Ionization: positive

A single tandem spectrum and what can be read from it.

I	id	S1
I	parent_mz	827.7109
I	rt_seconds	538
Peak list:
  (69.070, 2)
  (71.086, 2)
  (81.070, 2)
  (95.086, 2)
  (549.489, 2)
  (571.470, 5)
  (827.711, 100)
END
Tentative composition C53H95O6+. A better scan would help confirm this.
Peaks:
m/z 69.070 C5H9+
m/z 71.086 C5H11+
m/z 81.070 C6H9+
m/z 95.086 C7H11+
m/z 549.489 C35H65O4+
m/z 827.711 C53H95O6+ (precursor)
